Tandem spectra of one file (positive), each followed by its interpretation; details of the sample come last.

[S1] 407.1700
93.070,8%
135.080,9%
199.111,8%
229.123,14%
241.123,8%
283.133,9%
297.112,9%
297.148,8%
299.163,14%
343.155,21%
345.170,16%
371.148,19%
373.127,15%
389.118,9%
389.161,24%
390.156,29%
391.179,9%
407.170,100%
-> Composition C21H27O8+; not identified further. Retention 5.0 min.
Assigned peaks: 93.070: C7H9+ | 135.080: C9H11O+ | 199.111: C14H15O+ | 229.123: C15H17O2+ | 241.123: C16H17O2+ | 283.133: C18H19O3+ | 297.112: C18H17O4+ | 297.148: C19H21O3+ | 299.163: C19H23O3+ | 343.155: C20H23O5+ | 345.170: C20H25O5+ | 371.148: C21H23O6+ | 373.127: C20H21O7+ | 389.161: C21H25O7+ | 407.170: C21H27O8+ precursor

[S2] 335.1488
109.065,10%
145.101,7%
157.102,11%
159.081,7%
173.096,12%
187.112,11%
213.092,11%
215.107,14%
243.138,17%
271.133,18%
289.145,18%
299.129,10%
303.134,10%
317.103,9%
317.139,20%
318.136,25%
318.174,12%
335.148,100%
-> Composition C18H23O6+; not identified further. Retention 5.0 min.
Assigned peaks: 109.065: C7H9O+ | 145.101: C11H13+ | 157.102: C12H13+ | 159.081: C11H11O+ | 173.096: C12H13O+ | 187.112: C13H15O+ | 213.092: C14H13O2+ | 215.107: C14H15O2+ | 243.138: C16H19O2+ | 271.133: C17H19O3+ | 289.145: C17H21O4+ | 299.129: C18H19O4+ | 317.139: C18H21O5+ | 335.148: C18H23O6+ precursor

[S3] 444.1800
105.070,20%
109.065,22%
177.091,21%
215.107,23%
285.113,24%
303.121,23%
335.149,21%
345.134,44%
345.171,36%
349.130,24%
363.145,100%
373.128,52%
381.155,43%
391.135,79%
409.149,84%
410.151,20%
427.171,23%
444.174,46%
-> Best ion formula, uncertain: C27H26NO5+. Retention 5.0 min.
Assigned peaks: 105.070: C8H9+ | 109.065: C7H9O+ | 177.091: C11H13O2+ | 215.107: C14H15O2+ | 285.113: C17H17O4+ | 303.121: C17H19O5+ | 345.134: C22H19NO3+• | 345.171: C23H23NO2+• | 349.130: C21H19NO4+• | 363.145: C22H21NO4+• | 381.155: C22H23NO5+• | 391.135: C27H19O3+

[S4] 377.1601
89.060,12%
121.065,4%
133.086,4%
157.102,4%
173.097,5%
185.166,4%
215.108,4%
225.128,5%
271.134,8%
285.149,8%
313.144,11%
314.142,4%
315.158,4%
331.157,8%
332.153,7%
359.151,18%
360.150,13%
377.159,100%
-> Losses from the precursor: H2O to 359.151, CH2O2 to 331.157, CH2O2 + H2O to 313.144, C6H10O5 to 215.108. By mass alone: 157.102 C12H13+, 133.086 C6H13O3+, 121.065 C8H9O+, 89.060 C4H9O2+. Retention 5.0 min.

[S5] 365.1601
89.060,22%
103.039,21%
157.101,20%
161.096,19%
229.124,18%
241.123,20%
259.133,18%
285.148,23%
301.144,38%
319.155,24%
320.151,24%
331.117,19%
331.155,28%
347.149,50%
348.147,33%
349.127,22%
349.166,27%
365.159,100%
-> Likely formula C19H24O7 ([M+H]+, ion C19H25O7+). Retention 4.9 min.
Assigned peaks: 89.060: C4H9O2+ | 103.039: C4H7O3+ | 157.101: C12H13+ | 161.096: C11H13O+ | 229.124: C15H17O2+ | 241.123: C16H17O2+ | 259.133: C16H19O3+ | 285.148: C18H21O3+ | 301.144: C18H21O4+ | 319.155: C18H23O5+ | 331.117: C18H19O6+ | 347.149: C19H23O6+ | 349.127: C18H21O7+ | 365.159: C19H25O7+ precursor

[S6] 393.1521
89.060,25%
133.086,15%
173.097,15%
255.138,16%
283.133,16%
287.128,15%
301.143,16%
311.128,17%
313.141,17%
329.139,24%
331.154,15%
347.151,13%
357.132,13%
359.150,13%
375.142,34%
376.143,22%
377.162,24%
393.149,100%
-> Candidate ion formulas, none certain: C20H25O8+ 0.66. If right, neutral C20H24O8, [M+H]+. Under C20H25O8+: assigned ions: 375.142 C20H23O7+, 357.132 C20H21O6+, 347.151 C19H23O6+, 331.154 C19H23O5+, 329.139 C19H21O5+, 311.128 C19H19O4+, 301.143 C18H21O4+, 287.128 C17H19O4+, 283.133 C18H19O3+, 255.138 C17H19O2+, 173.097 C12H13O+, 133.086 C6H13O3+, 89.060 C4H9O2+. Losses from the precursor: H2O to 375.142, 2 H2O to 357.132. Retention 5.0 min.

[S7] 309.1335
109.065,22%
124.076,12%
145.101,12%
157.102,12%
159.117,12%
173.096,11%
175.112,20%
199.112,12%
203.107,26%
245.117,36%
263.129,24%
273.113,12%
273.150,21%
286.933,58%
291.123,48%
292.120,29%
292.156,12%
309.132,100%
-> Likely formula C16H20O6 ([M+H]+, ion C16H21O6+). Retention 4.9 min.
Assigned peaks: 109.065: C7H9O+ | 145.101: C11H13+ | 157.102: C12H13+ | 159.117: C12H15+ | 173.096: C12H13O+ | 175.112: C12H15O+ | 199.112: C14H15O+ | 203.107: C13H15O2+ | 245.117: C15H17O3+ | 263.129: C15H19O4+ | 273.113: C16H17O4+ | 291.123: C16H19O5+ | 309.132: C16H21O6+ precursor

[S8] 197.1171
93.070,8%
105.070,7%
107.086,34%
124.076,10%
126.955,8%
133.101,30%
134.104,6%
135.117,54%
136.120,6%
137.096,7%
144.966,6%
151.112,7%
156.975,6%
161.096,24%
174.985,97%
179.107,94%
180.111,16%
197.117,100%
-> Composition C11H17O3+; not identified further. Retention 5.0 min.
Assigned peaks: 93.070: C7H9+ | 105.070: C8H9+ | 107.086: C8H11+ | 133.101: C10H13+ | 135.117: C10H15+ | 137.096: C9H13O+ | 151.112: C10H15O+ | 161.096: C11H13O+ | 179.107: C11H15O2+ | 197.117: C11H17O3+ precursor

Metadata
Source given for the study: environmental samples
Acquired on: Q Exactive
Study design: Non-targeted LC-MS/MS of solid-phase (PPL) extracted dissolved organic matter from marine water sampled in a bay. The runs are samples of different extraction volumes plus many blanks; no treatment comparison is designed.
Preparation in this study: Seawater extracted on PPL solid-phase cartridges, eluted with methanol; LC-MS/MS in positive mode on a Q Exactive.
Sample metadata: method: positive mode; material: seawater dissolved organic matter; extract: PPL solid-phase extraction
Project: Marine DOM Hawaii K-Bay Survey
